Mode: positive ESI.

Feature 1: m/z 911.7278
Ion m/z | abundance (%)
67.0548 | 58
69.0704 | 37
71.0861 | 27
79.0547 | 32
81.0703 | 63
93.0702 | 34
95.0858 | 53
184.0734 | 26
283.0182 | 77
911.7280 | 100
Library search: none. Formula: undetermined. Fragments with one fitting formula: 95.0858 C7H11+, 93.0702 C7H9+, 81.0703 C6H9+, 79.0547 C6H7+, 71.0861 C5H11+, 69.0704 C5H9+, 67.0548 C5H7+. Eluted at 4.5 min.

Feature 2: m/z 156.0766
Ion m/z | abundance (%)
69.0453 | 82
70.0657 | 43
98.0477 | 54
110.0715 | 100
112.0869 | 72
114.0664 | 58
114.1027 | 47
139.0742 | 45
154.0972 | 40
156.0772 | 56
C6H10N3O2+; most likely C6H9N3O2 as [M+H]+. No structure assigned. Eluted at 4.5 min.
Peak assignments: 69.0453 C3H5N2+ (loss of C3H5NO2); 70.0657 C4H8N+ (loss of C2H2N2O2); 110.0715 C5H8N3+ (loss of CH2O2); 112.0869 C5H10N3+ (loss of CO2); 114.0664 C4H8N3O+ (loss of C2H2O); 139.0742 C6H9N3O+•; 156.0772 precursor

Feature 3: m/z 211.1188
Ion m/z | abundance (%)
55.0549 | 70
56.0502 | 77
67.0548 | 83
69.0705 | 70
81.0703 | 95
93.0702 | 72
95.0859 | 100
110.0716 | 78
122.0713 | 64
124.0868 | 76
Best ion formula, uncertain: C9H15N4O2+. The call may need more than this one scan. Eluted at 4.5 min.
Peak assignments: 55.0549 C4H7+ (loss of C5H8N4O2); 56.0502 C3H6N+ (loss of C6H9N3O2); 67.0548 C5H7+ (loss of C4H8N4O2); 69.0705 C5H9+ (loss of C4H6N4O2); 81.0703 C6H9+ (loss of C3H6N4O2); 93.0702 C7H9+ (loss of C2H6N4O2); 95.0859 C7H11+ (loss of C2H4N4O2); 110.0716 C5H8N3+ (loss of C4H7NO2); 122.0713 C6H8N3+ (loss of C3H7NO2); 124.0868 C6H10N3+ (loss of C3H5NO2)

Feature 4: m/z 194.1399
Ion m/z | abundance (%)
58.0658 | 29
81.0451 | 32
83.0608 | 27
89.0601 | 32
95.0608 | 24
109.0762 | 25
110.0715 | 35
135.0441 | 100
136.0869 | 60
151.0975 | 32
Best ion formula, uncertain: C9H16N5+. Eluted at 4.5 min.
Peak assignments: 58.0658 C3H8N+ (loss of C6H8N4); 81.0451 C4H5N2+ (loss of C5H11N3); 83.0608 C4H7N2+ (loss of C5H9N3); 95.0608 C5H7N2+ (loss of C4H9N3); 109.0762 C6H9N2+ (loss of C3H7N3); 110.0715 C5H8N3+ (loss of C4H8N2); 136.0869 C7H10N3+ (loss of C2H6N2); 151.0975 C7H11N4+ (loss of C2H5N)

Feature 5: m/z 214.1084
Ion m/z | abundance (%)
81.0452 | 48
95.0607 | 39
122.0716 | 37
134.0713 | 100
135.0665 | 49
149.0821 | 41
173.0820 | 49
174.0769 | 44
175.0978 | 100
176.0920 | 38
Best ion formula, uncertain: C11H12N5+. The call may need more than this one scan. Eluted at 4.6 min.
Peak assignments: 81.0452 C4H5N2+ (loss of C7H7N3); 95.0607 C5H7N2+ (loss of C6H5N3); 122.0716 C6H8N3+ (loss of C5H4N2); 134.0713 C7H8N3+ (loss of C4H4N2); 135.0665 C6H7N4+ (loss of C5H5N); 149.0821 C7H9N4+ (loss of C4H3N); 173.0820 C9H9N4+ (loss of C2H3N); 174.0769 C8H8N5+ (loss of C3H4); 175.0978 C9H11N4+ (loss of C2HN)

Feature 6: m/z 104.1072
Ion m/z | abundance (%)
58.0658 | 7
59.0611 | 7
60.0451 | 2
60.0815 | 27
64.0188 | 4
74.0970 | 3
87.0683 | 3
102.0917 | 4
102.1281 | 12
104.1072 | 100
Best ion formula, uncertain: C5H14NO+. Class: Organonitrogen compounds. Eluted at 4.6 min.
Peak assignments: 58.0658 C3H8N+ (loss of C2H6O); 60.0451 C2H6NO+ (loss of C3H8); 60.0815 C3H10N+ (loss of C2H4O); 74.0970 C4H12N+ (loss of CH2O); 104.1072 precursor

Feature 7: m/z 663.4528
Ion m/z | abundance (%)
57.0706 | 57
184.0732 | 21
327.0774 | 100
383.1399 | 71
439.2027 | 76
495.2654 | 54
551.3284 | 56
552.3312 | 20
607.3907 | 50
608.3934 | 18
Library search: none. Formula: undetermined. Precursor loses C4H8 to 607.3907. Fragments with one fitting formula: 57.0706 C4H9+. Eluted at 4.7 min.

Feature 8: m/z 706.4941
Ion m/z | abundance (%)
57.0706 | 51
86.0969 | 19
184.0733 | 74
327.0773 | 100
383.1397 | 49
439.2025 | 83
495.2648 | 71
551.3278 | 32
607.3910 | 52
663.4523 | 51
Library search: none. Formula: undetermined. Fragments with one fitting formula: 86.0969 C5H12N+, 57.0706 C4H9+. Eluted at 4.7 min.

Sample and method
Organism or sample type: Mus musculus
Mass spectrometer: Q Exactive
Method: C8 column, positive mode, Q Exactive
Run type: standard
Study: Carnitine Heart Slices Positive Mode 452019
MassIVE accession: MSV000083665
